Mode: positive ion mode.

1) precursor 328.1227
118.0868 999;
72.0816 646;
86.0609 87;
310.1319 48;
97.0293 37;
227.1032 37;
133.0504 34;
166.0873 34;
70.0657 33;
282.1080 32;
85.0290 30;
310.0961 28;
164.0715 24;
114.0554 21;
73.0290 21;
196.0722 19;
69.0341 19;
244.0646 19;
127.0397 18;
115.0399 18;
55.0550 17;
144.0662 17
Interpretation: Candidate ion formulas, none certain: C11H22NO10+, score 0.21. Fragments with one fitting formula: 118.0868 C5H12NO2+, 86.0609 C4H8NO+, 72.0816 C4H10N+. Retention 119 s.

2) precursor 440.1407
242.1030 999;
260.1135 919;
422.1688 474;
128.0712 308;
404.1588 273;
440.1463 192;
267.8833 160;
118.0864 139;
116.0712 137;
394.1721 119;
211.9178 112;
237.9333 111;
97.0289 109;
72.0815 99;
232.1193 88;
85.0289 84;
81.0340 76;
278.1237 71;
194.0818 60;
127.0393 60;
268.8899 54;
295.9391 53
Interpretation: Fragments with one fitting formula: 128.0712 C6H10NO2+, 127.0393 C6H7O3+, 118.0864 C5H12NO2+, 116.0712 C5H10NO2+, 97.0289 C5H5O2+, 85.0289 C4H5O2+, 81.0340 C5H5O+, 72.0815 C4H10N+. Retention 120 s.

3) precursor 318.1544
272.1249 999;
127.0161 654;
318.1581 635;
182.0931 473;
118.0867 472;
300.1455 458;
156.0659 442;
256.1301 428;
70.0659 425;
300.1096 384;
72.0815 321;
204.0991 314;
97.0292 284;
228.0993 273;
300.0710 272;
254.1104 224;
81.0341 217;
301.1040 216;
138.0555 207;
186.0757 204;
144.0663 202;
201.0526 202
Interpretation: Precursor loses H2O to 300.1455. Fragments with one fitting formula: 156.0659 C7H10NO3+, 144.0663 C6H10NO3+, 138.0555 C7H8NO2+, 118.0867 C5H12NO2+, 97.0292 C5H5O2+, 81.0341 C5H5O+, 72.0815 C4H10N+, 70.0659 C4H8N+. Retention 124 s.

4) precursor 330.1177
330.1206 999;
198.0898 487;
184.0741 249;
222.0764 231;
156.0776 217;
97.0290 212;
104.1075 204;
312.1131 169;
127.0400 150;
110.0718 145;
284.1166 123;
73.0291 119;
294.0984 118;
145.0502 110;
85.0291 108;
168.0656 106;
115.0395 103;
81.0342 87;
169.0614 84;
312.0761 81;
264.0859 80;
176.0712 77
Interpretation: Candidate ion formulas, none certain: C14H20NO8+, score 0.62. Assuming C14H20NO8+: peaks explained: 294.0984 C14H16NO6+, 222.0764 C11H12NO4+, 176.0712 C10H10NO2+, 168.0656 C8H10NO3+, 145.0502 C6H9O4+, 127.0400 C6H7O3+, 115.0395 C5H7O3+, 104.1075 C5H14NO+, 97.0290 C5H5O2+, 85.0291 C4H5O2+, 81.0342 C5H5O+, 73.0291 C3H5O2+. Precursor loses 2 H2O to 294.0984, C6H10O5 to 168.0656, C8H13NO5 to 127.0400. Retention 124 s.

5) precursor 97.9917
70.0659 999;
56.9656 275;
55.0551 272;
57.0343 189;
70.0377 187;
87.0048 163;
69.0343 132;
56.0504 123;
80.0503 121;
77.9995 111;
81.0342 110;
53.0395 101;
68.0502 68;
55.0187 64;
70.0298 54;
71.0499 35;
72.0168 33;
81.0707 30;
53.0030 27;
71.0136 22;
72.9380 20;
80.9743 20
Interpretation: Not annotated. Retention 127 s.

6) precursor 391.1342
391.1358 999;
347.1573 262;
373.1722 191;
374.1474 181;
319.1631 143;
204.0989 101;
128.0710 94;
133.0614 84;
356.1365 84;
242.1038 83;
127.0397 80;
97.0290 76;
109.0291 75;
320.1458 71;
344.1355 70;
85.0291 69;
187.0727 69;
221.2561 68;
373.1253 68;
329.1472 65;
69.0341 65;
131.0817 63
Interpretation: Precursor loses H2O to 373.1253. Fragments with one fitting formula: 131.0817 C5H11N2O2+, 128.0710 C6H10NO2+, 127.0397 C6H7O3+, 109.0291 C6H5O2+, 97.0290 C5H5O2+, 85.0291 C4H5O2+, 69.0341 C4H5O+. Retention 127 s.

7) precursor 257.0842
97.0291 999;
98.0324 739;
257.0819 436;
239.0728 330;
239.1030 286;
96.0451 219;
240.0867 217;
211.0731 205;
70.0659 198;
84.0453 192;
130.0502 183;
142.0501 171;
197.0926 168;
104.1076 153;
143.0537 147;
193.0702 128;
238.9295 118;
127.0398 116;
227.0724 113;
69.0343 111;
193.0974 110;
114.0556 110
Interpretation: Precursor loses CH2O2 + H2O to 193.0702. Fragments with one fitting formula: 130.0502 C5H8NO3+, 127.0398 C6H7O3+, 97.0291 C5H5O2+, 69.0343 C4H5O+. Retention 128 s.

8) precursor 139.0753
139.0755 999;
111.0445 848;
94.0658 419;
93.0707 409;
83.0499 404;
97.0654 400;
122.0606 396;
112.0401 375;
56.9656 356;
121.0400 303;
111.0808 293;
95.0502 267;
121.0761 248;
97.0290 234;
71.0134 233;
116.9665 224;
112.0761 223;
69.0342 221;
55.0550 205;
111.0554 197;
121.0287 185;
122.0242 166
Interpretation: Ion formula C8H11O2+; adduct and structure open. Retention 129 s.

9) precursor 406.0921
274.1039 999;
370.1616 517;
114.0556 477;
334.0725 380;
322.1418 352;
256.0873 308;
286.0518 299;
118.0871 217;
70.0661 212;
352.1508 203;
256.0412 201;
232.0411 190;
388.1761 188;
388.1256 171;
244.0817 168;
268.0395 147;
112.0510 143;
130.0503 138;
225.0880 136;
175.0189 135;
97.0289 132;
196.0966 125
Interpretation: Fragments with one fitting formula: 130.0503 C5H8NO3+, 118.0871 C5H12NO2+, 114.0556 C5H8NO2+, 112.0510 C4H6N3O+, 97.0289 C5H5O2+. Retention 134 s.

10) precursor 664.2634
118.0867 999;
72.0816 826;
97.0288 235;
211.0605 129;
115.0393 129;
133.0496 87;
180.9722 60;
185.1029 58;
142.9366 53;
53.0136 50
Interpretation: Fragments with one fitting formula: 118.0867 C5H12NO2+, 115.0393 C5H7O3+, 97.0288 C5H5O2+, 72.0816 C4H10N+. Retention 135 s.

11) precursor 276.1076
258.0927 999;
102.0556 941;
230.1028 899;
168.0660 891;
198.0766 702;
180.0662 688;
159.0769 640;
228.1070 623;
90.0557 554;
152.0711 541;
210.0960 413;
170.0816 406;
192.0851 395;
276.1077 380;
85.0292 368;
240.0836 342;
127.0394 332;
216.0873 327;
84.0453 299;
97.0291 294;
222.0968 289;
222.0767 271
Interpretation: Ion formula C11H18NO7+; adduct and structure open. Retention 135 s.
Fragment ions: 84.0453 C4H6NO+ loss of C7H12O6; 85.0292 C4H5O2+ loss of C7H13NO5; 90.0557 C3H8NO2+ loss of C8H10O5; 97.0291 C5H5O2+ loss of C6H13NO5; 102.0556 C4H8NO2+ loss of C7H10O5; 127.0394 C6H7O3+ loss of C5H11NO4; 152.0711 C8H10NO2+ loss of C3H8O5; 168.0660 C8H10NO3+ loss of C3H8O4; 170.0816 C8H12NO3+ loss of C3H6O4; 180.0662 C9H10NO3+ loss of C2H8O4; 198.0766 C9H12NO4+ loss of C2H6O3; 216.0873 C9H14NO5+ loss of C2H4O2; 222.0767 C11H12NO4+ loss of 3 H2O; 230.1028 C10H16NO5+ loss of CH2O2; 276.1077 C11H18NO7+ precursor

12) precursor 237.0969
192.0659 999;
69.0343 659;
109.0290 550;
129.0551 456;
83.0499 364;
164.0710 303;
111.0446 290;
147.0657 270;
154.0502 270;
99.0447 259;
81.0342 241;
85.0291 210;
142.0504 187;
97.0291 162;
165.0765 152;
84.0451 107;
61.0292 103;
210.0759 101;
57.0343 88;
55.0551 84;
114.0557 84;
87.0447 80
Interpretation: Ion formula probably C9H17O7+. Retention 136 s.
Fragment ions: 55.0551 C4H7+ loss of C5H10O7; 57.0343 C3H5O+ loss of C6H12O6; 61.0292 C2H5O2+ loss of C7H12O5; 69.0343 C4H5O+ loss of C5H12O6; 81.0342 C5H5O+ loss of C4H12O6; 83.0499 C5H7O+ loss of C4H10O6; 85.0291 C4H5O2+ loss of C5H12O5; 87.0447 C4H7O2+ loss of C5H10O5; 97.0291 C5H5O2+ loss of C4H12O5; 99.0447 C5H7O2+ loss of C4H10O5; 109.0290 C6H5O2+ loss of C3H12O5; 111.0446 C6H7O2+ loss of C3H10O5; 129.0551 C6H9O3+ loss of C3H8O4; 147.0657 C6H11O4+ loss of C3H6O3; 165.0765 C6H13O5+ loss of C3H4O2

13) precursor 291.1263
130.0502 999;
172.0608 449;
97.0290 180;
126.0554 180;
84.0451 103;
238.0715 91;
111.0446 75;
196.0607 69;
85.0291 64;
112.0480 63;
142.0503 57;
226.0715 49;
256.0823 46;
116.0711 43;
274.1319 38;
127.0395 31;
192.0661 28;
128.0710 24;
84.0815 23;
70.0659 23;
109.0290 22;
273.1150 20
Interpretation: Fragments with one fitting formula: 111.0446 C6H7O2+, 97.0290 C5H5O2+, 85.0291 C4H5O2+, 84.0451 C4H6NO+. Retention 136 s.

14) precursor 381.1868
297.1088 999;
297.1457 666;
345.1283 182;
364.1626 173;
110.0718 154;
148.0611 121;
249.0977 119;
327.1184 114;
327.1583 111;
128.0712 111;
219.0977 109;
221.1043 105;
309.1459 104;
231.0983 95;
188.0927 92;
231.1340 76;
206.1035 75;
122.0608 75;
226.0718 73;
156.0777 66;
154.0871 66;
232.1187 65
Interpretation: Precursor loses NH3 to 364.1626. Fragments with one fitting formula: 156.0777 C6H10N3O2+, 154.0871 C8H12NO2+, 148.0611 C5H10NO4+, 128.0712 C6H10NO2+, 122.0608 C7H8NO+, 110.0718 C5H8N3+. Retention 137 s.

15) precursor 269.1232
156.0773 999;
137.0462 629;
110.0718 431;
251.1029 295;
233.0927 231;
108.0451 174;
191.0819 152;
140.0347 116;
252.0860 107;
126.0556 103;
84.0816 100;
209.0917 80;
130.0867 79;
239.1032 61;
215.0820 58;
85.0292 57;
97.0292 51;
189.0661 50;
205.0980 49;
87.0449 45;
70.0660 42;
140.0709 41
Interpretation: Fragments with one fitting formula: 156.0773 C6H10N3O2+, 140.0347 C6H6NO3+, 137.0462 C5H5N4O+, 130.0867 C6H12NO2+, 126.0556 C6H8NO2+, 110.0718 C5H8N3+, 108.0451 C6H6NO+, 97.0292 C5H5O2+, 85.0292 C4H5O2+, 84.0816 C5H10N+. Retention 137 s.

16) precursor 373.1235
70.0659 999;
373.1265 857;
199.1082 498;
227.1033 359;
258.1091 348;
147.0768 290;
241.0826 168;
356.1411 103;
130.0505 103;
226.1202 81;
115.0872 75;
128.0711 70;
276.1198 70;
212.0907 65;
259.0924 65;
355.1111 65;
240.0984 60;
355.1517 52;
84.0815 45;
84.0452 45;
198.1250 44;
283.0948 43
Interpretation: Precursor loses C5H8O4 to 241.0826. Fragments with one fitting formula: 147.0768 C5H11N2O3+, 130.0505 C5H8NO3+, 128.0711 C6H10NO2+, 115.0872 C5H11N2O+, 70.0659 C4H8N+. Retention 138 s.

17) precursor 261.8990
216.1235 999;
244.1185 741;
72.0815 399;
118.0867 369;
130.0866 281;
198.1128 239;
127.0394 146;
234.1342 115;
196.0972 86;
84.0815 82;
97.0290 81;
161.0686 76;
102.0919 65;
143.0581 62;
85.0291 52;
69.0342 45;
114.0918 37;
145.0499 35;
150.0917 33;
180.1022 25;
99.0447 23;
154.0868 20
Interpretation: Not annotated. Retention 138 s.

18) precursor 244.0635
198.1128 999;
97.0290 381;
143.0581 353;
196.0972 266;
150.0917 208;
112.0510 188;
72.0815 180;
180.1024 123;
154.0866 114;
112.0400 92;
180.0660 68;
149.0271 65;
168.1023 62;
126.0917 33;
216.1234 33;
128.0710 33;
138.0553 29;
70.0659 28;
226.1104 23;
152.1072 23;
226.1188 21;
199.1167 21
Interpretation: Fragments with one fitting formula: 154.0866 C8H12NO2+, 150.0917 C9H12NO+, 112.0400 C5H6NO2+, 97.0290 C5H5O2+, 72.0815 C4H10N+. Retention 138 s.

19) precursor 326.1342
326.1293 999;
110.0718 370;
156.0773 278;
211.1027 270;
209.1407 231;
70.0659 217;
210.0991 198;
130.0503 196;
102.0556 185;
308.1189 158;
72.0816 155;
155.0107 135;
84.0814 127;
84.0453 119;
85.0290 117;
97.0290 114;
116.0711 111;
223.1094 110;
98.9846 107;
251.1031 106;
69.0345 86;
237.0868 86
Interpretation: Precursor loses C2H5NO2 to 251.1031. Fragments with one fitting formula: 156.0773 C6H10N3O2+, 130.0503 C5H8NO3+, 116.0711 C5H10NO2+, 110.0718 C5H8N3+, 102.0556 C4H8NO2+, 97.0290 C5H5O2+, 85.0290 C4H5O2+, 84.0814 C5H10N+, 84.0453 C4H6NO+, 72.0816 C4H10N+, 70.0659 C4H8N+. Retention 139 s.

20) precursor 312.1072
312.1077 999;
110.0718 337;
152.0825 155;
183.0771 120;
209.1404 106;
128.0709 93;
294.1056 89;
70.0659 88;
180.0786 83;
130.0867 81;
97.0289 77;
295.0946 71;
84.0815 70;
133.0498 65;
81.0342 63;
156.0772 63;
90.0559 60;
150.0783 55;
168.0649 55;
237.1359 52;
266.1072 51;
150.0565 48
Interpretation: Fragments with one fitting formula: 156.0772 C6H10N3O2+, 152.0825 C7H10N3O+, 150.0783 C6H8N5+, 130.0867 C6H12NO2+, 128.0709 C6H10NO2+, 110.0718 C5H8N3+, 97.0289 C5H5O2+, 90.0559 C3H8NO2+, 84.0815 C5H10N+, 81.0342 C5H5O+, 70.0659 C4H8N+. Retention 139 s.

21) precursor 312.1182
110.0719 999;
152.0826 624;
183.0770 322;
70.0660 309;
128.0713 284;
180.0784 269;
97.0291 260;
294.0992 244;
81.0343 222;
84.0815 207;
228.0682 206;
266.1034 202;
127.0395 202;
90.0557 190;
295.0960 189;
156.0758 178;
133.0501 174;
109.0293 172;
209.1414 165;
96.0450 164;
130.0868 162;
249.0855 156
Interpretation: Precursor loses C5H7NO3 to 183.0770. Fragments with one fitting formula: 152.0826 C7H10N3O+, 133.0501 C5H9O4+, 130.0868 C6H12NO2+, 128.0713 C6H10NO2+, 127.0395 C6H7O3+, 110.0719 C5H8N3+, 109.0293 C6H5O2+, 97.0291 C5H5O2+, 96.0450 C5H6NO+, 90.0557 C3H8NO2+, 84.0815 C5H10N+, 81.0343 C5H5O+, 70.0660 C4H8N+. Retention 141 s.

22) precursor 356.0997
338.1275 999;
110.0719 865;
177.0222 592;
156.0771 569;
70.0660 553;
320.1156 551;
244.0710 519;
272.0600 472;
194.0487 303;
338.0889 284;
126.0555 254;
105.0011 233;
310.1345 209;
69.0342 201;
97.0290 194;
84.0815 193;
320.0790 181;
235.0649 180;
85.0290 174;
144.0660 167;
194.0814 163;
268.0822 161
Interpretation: Precursor loses C6H10O5 to 194.0487. Fragments with one fitting formula: 156.0771 C6H10N3O2+, 144.0660 C6H10NO3+, 126.0555 C6H8NO2+, 110.0719 C5H8N3+, 97.0290 C5H5O2+, 85.0290 C4H5O2+, 84.0815 C5H10N+, 70.0660 C4H8N+, 69.0342 C4H5O+. Retention 141 s.

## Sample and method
Source given for the study: cereal vinegar sediment (food)
MS platform: Q Exactive HF-X
Preparation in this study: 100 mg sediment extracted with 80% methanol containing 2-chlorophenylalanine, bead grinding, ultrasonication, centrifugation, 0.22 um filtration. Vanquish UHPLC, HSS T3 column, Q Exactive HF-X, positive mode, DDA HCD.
Method: positive mode, HSS T3, Q Exactive HF-X
Extract: 80% methanol
Material: cereal vinegar sediment
Title: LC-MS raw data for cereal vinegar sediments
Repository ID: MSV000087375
